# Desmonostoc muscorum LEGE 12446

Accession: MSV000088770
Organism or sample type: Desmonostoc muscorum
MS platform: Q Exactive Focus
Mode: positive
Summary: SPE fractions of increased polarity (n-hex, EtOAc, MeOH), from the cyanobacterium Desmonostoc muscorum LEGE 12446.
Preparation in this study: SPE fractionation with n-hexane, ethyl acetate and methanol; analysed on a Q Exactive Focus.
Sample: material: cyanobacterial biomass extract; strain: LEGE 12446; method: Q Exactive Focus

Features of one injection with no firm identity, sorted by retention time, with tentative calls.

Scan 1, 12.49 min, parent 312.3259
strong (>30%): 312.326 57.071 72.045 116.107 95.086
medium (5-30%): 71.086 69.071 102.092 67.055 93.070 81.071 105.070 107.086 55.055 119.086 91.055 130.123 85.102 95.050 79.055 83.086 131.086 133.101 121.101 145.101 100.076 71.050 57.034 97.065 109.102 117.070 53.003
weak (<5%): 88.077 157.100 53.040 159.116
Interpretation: Fragments with one fitting formula: 116.107 C6H14NO+, 109.102 C8H13+, 107.086 C8H11+, 105.070 C8H9+, 102.092 C5H12NO+, 100.076 C5H10NO+, 97.065 C6H9O+, 95.086 C7H11+, 95.050 C6H7O+, 93.070 C7H9+, 91.055 C7H7+, 88.077 C4H10NO+, 85.102 C6H13+, 83.086 C6H11+, 81.071 C6H9+, 79.055 C6H7+, 72.045 C3H6NO+, 71.086 C5H11+, 71.050 C4H7O+, 69.071 C5H9+, 67.055 C5H7+. No formula scored well. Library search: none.

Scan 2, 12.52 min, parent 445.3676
strong (>30%): 69.071 [C5H9+] 165.091 83.086 [C6H11+] 57.071 [C4H9+] 81.071 [C6H9+] 171.117 97.102 [C7H13+] 139.075 [C8H11O2+] 71.086 [C5H11+] 95.086 [C7H11+] 83.050 [C5H7O+] 189.127 203.106 109.102 [C8H13+] 73.047 91.058 202.098 55.055 [C4H7+] 107.086 [C8H11+]
medium (5-30%): 149.096 93.070 [C7H9+] 198.104 167.070 [C9H11O3+] 135.080 [C9H11O+] 175.111 149.060 [C9H9O2+] 185.132 121.065 [C8H9O+] 163.076 [C10H11O2+] 85.102 [C6H13+] 137.060 [C8H9O2+] 121.101 [C9H13+] 111.117 [C8H15+] 177.091 167.055 191.106
Interpretation: Ion formula probably C29H49O3+. Estimated probability 0.51.

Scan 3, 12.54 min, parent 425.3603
strong (>30%): 95.086 [C7H11+] 109.102 [C8H13+] 107.086 [C8H11+] 121.101 [C9H13+] 135.117 [C10H15+] 81.071 [C6H9+] 133.101 [C10H13+] 123.117 [C9H15+] 149.132 [C11H17+] 147.117 161.133 [C12H17+] 119.086 [C9H11+]
medium (5-30%): 69.071 [C5H9+] 93.070 [C7H9+] 175.148 137.133 [C10H17+] 189.164 425.360 [precursor] 163.148 159.117 105.070 [C8H9+] 111.117 [C8H15+] 83.086 [C6H11+] 187.148 177.164 [C13H21+] 173.132 145.102 191.180 [C14H23+] 215.179 203.180 [C15H23+] 97.102 [C7H13+] 201.164 67.055 [C5H7+] 243.211 110.105 122.105
Interpretation: C24H50NaO4+; most likely C24H50O4 as [M+Na]+. No structure assigned. Estimated probability 0.84.

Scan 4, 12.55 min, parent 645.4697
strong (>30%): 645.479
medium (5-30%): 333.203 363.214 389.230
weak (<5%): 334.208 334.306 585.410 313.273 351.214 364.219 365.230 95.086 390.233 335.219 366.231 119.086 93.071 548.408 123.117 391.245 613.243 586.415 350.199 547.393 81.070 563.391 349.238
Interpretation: Fragments with one fitting formula: 123.117 C9H15+, 119.086 C9H11+, 95.086 C7H11+, 93.071 C7H9+. No formula scored well. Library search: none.

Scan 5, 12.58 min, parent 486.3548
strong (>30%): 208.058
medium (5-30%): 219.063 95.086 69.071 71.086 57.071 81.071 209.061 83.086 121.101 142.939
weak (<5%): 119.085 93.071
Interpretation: Fragments with one fitting formula: 95.086 C7H11+, 83.086 C6H11+, 81.071 C6H9+, 71.086 C5H11+, 69.071 C5H9+. No formula scored well. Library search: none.

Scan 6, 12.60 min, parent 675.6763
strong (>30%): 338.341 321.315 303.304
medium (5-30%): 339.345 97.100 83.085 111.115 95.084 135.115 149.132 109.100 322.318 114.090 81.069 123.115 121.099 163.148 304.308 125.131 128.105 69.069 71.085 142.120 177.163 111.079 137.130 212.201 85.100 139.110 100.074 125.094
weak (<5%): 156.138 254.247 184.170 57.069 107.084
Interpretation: Ion formula C44H87N2O2+; adduct and structure open. This scan alone may not settle the call.

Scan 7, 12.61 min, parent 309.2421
strong (>30%): 67.055 [C5H7+] 55.055 [C4H7+] 81.071 [C6H9+] 93.070 [C7H9+] 69.071 [C5H9+] 79.055 [C6H7+] 95.086 [C7H11+] 83.086 [C6H11+] 107.086 [C8H11+] 71.086 [C5H11+] 91.055 [C7H7+] 105.070 [C8H9+] 81.034 [C5H5O+]
medium (5-30%): 57.071 [C4H9+] 97.102 [C7H13+] 95.050 [C6H7O+] 109.102 [C8H13+] 119.086 [C9H11+] 55.019 [C3H3O+] 97.065 [C6H9O+] 83.050 [C5H7O+] 151.112 121.101 [C9H13+] 53.040 [C4H5+] 109.065 [C7H9O+] 163.111 133.101 [C10H13+] 71.050 [C4H7O+] 135.117 [C10H15+] 125.096 [C8H13O+] 145.101 53.003 [C3HO+] 111.081 [C7H11O+] 117.070 [C9H9+] 82.074 68.058
Interpretation: A weak lead: FA 18:3;O methyl ester, C19H32O3, [M+H]+. Estimated probability 0.61.

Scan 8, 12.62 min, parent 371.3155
strong (>30%): 101.060 [C5H9O2+] 111.044 [C6H7O2+] 312.326 57.071 [C4H9+] 129.055 [C6H9O3+] 71.086 [C5H11+]
medium (5-30%): 55.055 [C4H7+] 83.050 [C5H7O+] 91.058 73.048 88.076 69.071 [C5H9+] 102.092
weak (<5%): 147.065 102.064
Interpretation: Likely Di(2-ethylhexyl) adipate, CCCCC(CC)COC(=O)CCCCC(=O)OCC(CC)CCCC (C22H42O4, [M+H]+). Estimated probability 0.83.
Possible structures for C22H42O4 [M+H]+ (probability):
- Di(2-ethylhexyl) adipate, CCCCC(CC)COC(=O)CCCCC(=O)OCC(CC)CCCC 83%
- not listed 17%

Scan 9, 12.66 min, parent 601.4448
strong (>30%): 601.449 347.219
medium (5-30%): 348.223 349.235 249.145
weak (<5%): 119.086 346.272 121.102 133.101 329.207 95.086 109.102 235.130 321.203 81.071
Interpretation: Fragments with one fitting formula: 121.102 C9H13+, 109.102 C8H13+, 95.086 C7H11+. No formula scored well. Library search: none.

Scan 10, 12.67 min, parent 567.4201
strong (>30%): 133.065 [C9H9O+] 119.086 [C9H11+] 203.143 145.101 [C11H13+] 133.101 [C10H13+]
medium (5-30%): 109.102 [C8H13+] 157.101 95.086 [C7H11+] 107.086 [C8H11+] 121.101 [C9H13+] 81.071 [C6H9+] 159.117 173.132 69.071 [C5H9+] 93.071 [C7H9+] 185.132 171.117 147.117 [C11H15+] 135.117 [C10H15+] 209.132 175.148 [C13H19+] 105.070 [C8H9+] 197.132 131.086 [C10H11+] 139.112 [C9H15O+] 123.116 149.133 [C11H17+] 183.117 143.085 137.096 [C9H13O+] 211.148 134.068 195.117 [C15H15+] 187.148 223.148 57.071 [C4H9+]
Interpretation: Ion formula probably C40H55O2+. This scan alone may not settle the call. Estimated probability 0.90.

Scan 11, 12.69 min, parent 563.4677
strong (>30%): 95.086 [C7H11+] 81.071 [C6H9+] 109.101 [C8H13+] 121.101 [C9H13+] 83.086 [C6H11+] 135.117 [C10H15+] 69.071 [C5H9+] 97.102 [C7H13+] 67.055 [C5H7+] 133.101 [C10H13+] 107.086 [C8H11+] 277.216 125.096 [C8H13O+] 93.070 [C7H9+] 71.086 [C5H11+] 119.086 [C9H11+] 149.132 147.117 [C11H15+] 275.201 57.071 [C4H9+] 85.102 [C6H13+] 99.081 [C6H11O+] 123.117 [C9H15+]
medium (5-30%): 173.117 [C9H17O3+] 111.080 [C7H11O+] 79.055 [C6H7+] 165.128 [C11H17O+] 105.070 [C8H9+] 145.101 111.117 [C8H15+] 113.096 [C7H13O+] 151.111 55.055 [C4H7+] 159.117 155.107 [C9H15O2+] 161.132
Interpretation: Ion formula probably C35H63O5+. Estimated probability 0.79.

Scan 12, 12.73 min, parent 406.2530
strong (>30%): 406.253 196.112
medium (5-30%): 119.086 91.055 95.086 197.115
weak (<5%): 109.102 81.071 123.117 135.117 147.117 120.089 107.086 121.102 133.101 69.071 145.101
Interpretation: Fragments with one fitting formula: 123.117 C9H15+, 121.102 C9H13+, 119.086 C9H11+, 109.102 C8H13+, 107.086 C8H11+, 95.086 C7H11+, 91.055 C7H7+, 81.071 C6H9+. No formula scored well. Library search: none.

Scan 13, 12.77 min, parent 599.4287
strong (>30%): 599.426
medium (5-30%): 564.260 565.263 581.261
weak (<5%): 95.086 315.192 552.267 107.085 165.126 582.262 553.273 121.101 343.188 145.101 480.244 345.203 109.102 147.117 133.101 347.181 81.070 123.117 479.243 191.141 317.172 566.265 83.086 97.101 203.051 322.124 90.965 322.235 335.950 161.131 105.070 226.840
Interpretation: Fragments with one fitting formula: 109.102 C8H13+, 95.086 C7H11+, 83.086 C6H11+, 81.070 C6H9+. No formula scored well. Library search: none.

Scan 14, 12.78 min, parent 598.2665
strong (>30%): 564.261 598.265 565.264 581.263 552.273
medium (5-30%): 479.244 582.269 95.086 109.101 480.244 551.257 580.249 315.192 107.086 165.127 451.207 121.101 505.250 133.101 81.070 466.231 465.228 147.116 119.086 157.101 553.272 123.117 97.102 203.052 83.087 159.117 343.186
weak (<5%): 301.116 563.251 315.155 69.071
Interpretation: Fragments with one fitting formula: 123.117 C9H15+, 119.086 C9H11+, 109.101 C8H13+, 107.086 C8H11+, 97.102 C7H13+, 95.086 C7H11+, 83.087 C6H11+, 81.070 C6H9+. No formula scored well. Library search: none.

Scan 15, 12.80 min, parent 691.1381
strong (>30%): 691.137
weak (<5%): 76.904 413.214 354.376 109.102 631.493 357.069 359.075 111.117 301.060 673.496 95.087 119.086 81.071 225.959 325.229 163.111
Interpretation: Fragments with one fitting formula: 119.086 C9H11+, 111.117 C8H15+, 109.102 C8H13+, 95.087 C7H11+, 81.071 C6H9+. No formula scored well. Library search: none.

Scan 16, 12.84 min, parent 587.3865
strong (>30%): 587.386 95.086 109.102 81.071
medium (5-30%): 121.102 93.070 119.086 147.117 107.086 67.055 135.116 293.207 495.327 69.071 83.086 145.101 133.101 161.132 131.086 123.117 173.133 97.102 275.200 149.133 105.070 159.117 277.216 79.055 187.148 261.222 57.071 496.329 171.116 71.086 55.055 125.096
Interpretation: Fragments with one fitting formula: 131.086 C10H11+, 125.096 C8H13O+, 121.102 C9H13+, 119.086 C9H11+, 109.102 C8H13+, 107.086 C8H11+, 105.070 C8H9+, 97.102 C7H13+, 95.086 C7H11+, 93.070 C7H9+, 83.086 C6H11+, 81.071 C6H9+, 79.055 C6H7+, 71.086 C5H11+, 69.071 C5H9+, 57.071 C4H9+. No formula scored well. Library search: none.
